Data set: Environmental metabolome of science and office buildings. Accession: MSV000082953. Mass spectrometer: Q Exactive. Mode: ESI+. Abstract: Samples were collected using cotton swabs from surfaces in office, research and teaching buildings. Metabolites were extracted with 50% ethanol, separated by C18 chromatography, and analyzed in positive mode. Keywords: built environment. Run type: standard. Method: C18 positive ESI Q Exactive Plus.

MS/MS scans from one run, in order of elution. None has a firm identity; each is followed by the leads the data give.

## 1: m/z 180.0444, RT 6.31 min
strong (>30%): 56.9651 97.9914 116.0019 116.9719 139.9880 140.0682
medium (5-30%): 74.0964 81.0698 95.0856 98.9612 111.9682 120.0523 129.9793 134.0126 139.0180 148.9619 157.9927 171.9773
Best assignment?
Unassigned.

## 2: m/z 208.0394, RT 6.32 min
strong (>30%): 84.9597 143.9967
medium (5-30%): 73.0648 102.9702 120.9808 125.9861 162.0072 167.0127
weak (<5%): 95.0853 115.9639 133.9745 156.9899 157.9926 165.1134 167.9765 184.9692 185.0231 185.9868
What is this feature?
Reads as calcium adduct ion (CaC7H10N3O2+). Confidence 0.63.

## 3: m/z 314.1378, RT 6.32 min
strong (>30%): 268.0966 [C16H14NO3+ loss of C2H6O] 286.1072 [C16H16NO4+ loss of C2H4]
medium (5-30%): 91.0542 [C7H7+] 149.0233 [C8H5O3+] 269.1000 287.1103
weak (<5%): 57.0700 92.0575 95.0852 117.0693 149.0594 150.0262 187.1112 250.9003 268.9115 314.1375 [precursor]
What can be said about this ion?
Tentatively Coumarin 314, CCOC(=O)c1cc2cc3c4c(c2oc1=O)CCCN4CCC3 (C18H19NO4, [M+H]+). Likely class: Coumarins and derivatives. Confidence 0.50.
Possible structures for C18H19NO4 [M+H]+ (probability): Coumarin 314, CCOC(=O)c1cc2cc3c4c(c2oc1=O)CCCN4CCC3 0.50 | other 0.50

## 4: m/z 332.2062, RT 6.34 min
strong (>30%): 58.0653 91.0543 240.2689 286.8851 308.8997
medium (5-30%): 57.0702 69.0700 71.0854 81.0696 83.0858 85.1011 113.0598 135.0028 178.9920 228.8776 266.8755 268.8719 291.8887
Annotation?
By mass alone: 113.0598 C6H9O2+, 91.0543 C7H7+, 85.1011 C6H13+, 83.0858 C6H11+, 81.0696 C6H9+, 71.0854 C5H11+, 69.0700 C5H9+, 58.0653 C3H8N+, 57.0702 C4H9+. Possible markers: 91.0543 (benzyl or tropylium).

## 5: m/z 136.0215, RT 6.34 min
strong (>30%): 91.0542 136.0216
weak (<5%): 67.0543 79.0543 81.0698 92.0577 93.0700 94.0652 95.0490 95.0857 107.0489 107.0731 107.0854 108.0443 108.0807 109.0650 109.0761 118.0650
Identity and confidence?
Ion formula probably C7H6NS+. The call may need more than this one scan.

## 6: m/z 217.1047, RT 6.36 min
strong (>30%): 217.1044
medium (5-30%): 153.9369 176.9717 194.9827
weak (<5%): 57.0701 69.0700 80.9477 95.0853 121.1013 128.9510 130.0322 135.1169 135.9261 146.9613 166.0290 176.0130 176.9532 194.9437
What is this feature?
Ion formula probably C8H18NaO5+. The call may need more than this one scan.

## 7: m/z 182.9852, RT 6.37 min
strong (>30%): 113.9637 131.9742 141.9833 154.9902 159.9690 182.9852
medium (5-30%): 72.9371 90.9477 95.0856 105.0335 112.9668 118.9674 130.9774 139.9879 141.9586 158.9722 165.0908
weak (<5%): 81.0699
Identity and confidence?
Likely inorganic or metal-containing ion. Confidence 0.80.

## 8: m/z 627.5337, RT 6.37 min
strong (>30%): 57.0702 [C4H9+] 71.0856 [C5H11+] 81.0699 [C6H9+] 85.1012 [C6H13+] 91.0542 [C7H7+] 95.0855 [C7H11+] 341.3047 [C21H41O3+] 627.5338 [precursor]
medium (5-30%): 67.0544 [C5H7+] 69.0700 [C5H9+] 79.0542 [C6H7+] 83.0855 [C6H11+] 93.0699 [C7H9+] 105.0699 [C8H9+] 109.1012 [C8H13+] 119.0855 [C9H11+] 133.1011 [C10H13+] 203.1795 [C15H23+]
Which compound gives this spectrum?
Ion formula probably C41H71O4+. Confidence 0.51.

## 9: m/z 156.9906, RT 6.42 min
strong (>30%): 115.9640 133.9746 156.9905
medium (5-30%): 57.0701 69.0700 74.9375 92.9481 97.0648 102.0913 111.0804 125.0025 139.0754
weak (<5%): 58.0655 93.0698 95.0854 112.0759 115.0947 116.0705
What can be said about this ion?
No confident match or formula.

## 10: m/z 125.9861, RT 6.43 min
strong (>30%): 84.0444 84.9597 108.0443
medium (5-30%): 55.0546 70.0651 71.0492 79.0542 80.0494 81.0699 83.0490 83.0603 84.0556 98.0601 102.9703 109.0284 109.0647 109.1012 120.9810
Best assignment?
Not annotated.

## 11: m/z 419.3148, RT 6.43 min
strong (>30%): 57.0701 [C4H9+] 71.0855 [C5H11+] 85.1011 [C6H13+] 149.0232 [C8H5O3+]
medium (5-30%): 167.0338 [C8H7O4+]
weak (<5%): 72.0890 76.8841 86.1151 109.1007 127.1474 150.0265 190.0497 337.7854
Identity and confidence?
C26H43O4+; most likely C26H42O4 as [M+H]+. No structure assigned. Confidence 0.99.
Possible structures for C26H42O4 [M+H]+ (probability): Diisononyl phthalate, CC(C)CCCCCCOC(=O)c1ccccc1C(=O)OCCCCCCC(C)C 0.30 | Bis(3,5,5-trimethylhexyl) phthalate, CC(CCOC(=O)c1ccccc1C(=O)OCCC(C)CC(C)(C)C)CC(C)(C)C 0.05 | bis(2,4-dimethylheptyl) benzene-1,2-dicarboxylate, CCCC(C)CC(C)COC(=O)c1ccccc1C(=O)OCC(C)CC(C)CCC 0.03 | other 0.62

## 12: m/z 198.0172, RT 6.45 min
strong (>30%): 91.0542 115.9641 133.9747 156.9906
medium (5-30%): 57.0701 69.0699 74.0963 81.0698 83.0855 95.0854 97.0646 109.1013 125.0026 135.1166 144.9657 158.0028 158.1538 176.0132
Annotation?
Not annotated.

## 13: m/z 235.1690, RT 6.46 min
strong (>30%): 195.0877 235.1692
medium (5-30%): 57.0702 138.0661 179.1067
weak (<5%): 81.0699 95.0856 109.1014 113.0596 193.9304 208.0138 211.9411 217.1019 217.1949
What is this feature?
Composition C15H23O2+; not identified further. Much of the strong signal is not assigned to this ion.

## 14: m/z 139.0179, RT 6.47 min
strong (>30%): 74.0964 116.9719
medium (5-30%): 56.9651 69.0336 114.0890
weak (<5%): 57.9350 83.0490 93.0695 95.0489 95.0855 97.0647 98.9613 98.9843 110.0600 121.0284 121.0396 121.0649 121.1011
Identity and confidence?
Unknown.

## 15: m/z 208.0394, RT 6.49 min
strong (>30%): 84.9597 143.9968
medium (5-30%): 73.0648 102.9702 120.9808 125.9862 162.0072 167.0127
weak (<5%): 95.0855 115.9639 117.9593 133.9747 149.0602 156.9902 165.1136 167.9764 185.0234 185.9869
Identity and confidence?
Reads as calcium adduct ion (CaC7H10N3O2+). Confidence 0.80.

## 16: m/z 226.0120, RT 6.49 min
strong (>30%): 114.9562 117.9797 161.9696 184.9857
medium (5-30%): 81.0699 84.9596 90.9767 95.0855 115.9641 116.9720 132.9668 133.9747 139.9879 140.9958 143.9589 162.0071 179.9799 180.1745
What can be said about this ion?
Likely inorganic or metal-containing ion. Confidence 0.80.

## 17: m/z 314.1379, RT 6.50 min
strong (>30%): 91.0542 [C7H7+] 268.0966 [C16H14NO3+ loss of C2H6O] 286.1072 [C16H16NO4+ loss of C2H4]
medium (5-30%): 149.0233 [C8H5O3+] 269.1002 287.1107
weak (<5%): 57.0699 81.0696 92.0575 95.0852 109.1009 117.0697 150.0261 250.9006 268.9114 291.9268 314.1374 [precursor]
Annotation?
Tentatively Coumarin 314, CCOC(=O)c1cc2cc3c4c(c2oc1=O)CCCN4CCC3 (C18H19NO4, [M+H]+). Confidence 0.50.
Possible structures for C18H19NO4 [M+H]+ (probability): Coumarin 314, CCOC(=O)c1cc2cc3c4c(c2oc1=O)CCCN4CCC3 0.50 | other 0.50

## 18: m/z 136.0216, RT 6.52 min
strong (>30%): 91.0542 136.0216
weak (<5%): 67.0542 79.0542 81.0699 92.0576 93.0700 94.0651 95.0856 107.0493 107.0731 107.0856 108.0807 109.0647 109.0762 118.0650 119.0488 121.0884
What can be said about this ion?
Ion formula probably C7H6NS+. The call may need more than this one scan.

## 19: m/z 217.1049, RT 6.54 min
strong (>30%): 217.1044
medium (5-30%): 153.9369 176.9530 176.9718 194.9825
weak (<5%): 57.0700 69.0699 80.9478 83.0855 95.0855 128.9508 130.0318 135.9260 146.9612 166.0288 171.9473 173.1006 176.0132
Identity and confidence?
Ion formula probably C8H18NaO5+. The call may need more than this one scan.

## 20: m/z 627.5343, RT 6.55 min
strong (>30%): 57.0701 [C4H9+] 67.0543 [C5H7+] 71.0855 [C5H11+] 81.0699 [C6H9+] 85.1011 [C6H13+] 91.0542 [C7H7+] 95.0855 [C7H11+] 341.3047 [C21H41O3+] 627.5336 [precursor]
medium (5-30%): 69.0700 [C5H9+] 79.0542 [C6H7+] 83.0855 [C6H11+] 93.0698 [C7H9+] 105.0699 [C8H9+] 109.1012 [C8H13+] 119.0855 [C9H11+] 133.1011 [C10H13+] 203.1795 [C15H23+]
What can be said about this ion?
Ion formula probably C41H71O4+. Confidence 0.51.

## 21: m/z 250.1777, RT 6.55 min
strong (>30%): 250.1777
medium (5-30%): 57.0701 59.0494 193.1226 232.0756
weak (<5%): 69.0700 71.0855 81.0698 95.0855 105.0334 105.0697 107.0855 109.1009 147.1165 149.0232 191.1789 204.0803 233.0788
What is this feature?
Composition C13H25NNaO2+; not identified further. Another ion of the same compound would help confirm this.

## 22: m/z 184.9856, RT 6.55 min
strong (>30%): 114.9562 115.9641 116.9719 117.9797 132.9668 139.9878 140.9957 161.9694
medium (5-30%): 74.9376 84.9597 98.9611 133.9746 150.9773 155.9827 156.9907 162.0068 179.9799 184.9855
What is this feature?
Likely inorganic or metal-containing ion. Confidence 0.80.

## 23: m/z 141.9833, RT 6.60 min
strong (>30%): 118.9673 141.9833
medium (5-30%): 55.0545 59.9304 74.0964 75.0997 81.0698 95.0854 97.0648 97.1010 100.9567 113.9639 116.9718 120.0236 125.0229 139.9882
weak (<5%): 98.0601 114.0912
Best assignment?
Reads as chromium adduct ion (CrC2H6N2O2+). A better scan would help confirm this. Confidence 0.80.

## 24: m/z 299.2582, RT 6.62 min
strong (>30%): 57.0701 [C4H9+] 69.0699 [C5H9+] 71.0856 [C5H11+] 81.0700 [C6H9+] 83.0854 [C6H11+] 89.0596 95.0854 [C7H11+] 97.1011 [C7H13+] 109.1012 [C8H13+] 111.1170 [C8H15+] 121.1016 [C9H13+] 123.1168 [C9H15+] 133.0860 245.2265 [C18H29+ loss of 3 H2O] 257.2677 259.1697 263.2363 [C18H31O+ loss of 2 H2O] 299.2574 [precursor]
Identity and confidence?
C18H35O3+; most likely C18H34O3 as [M+H]+. No structure assigned. Confidence 0.81.
Possible structures for C18H34O3 [M+H]+ (probability): 9-Oxooctadecanoic acid, CCCCCCCCCC(=O)CCCCCCCC(=O)O 0.30 | 10-Oxooctadecanoic acid, CCCCCCCCC(=O)CCCCCCCCC(=O)O 0.05 | FA 18:1+1O, CCCCCCCCC1OC1CCCCCCCC(=O)O 0.04 | other 0.61

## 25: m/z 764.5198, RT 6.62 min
strong (>30%): 623.5018
medium (5-30%): 57.0702 [C4H9+] 67.0544 [C5H7+] 71.0856 [C5H11+] 79.0544 [C6H7+] 81.0698 [C6H9+] 85.1012 [C6H13+] 91.0542 [C7H7+] 93.0699 [C7H9+] 95.0857 [C7H11+] 105.0701 [C8H9+] 107.0856 [C8H11+] 109.1013 [C8H13+] 119.0857 [C9H11+] 131.0856 [C10H11+] 184.0734 313.2735 [C19H37O3+] 624.5069
Identity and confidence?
Ion formula probably C41H76NNaO8P+. Likely class: Glycerophospholipids. Confidence 0.58.
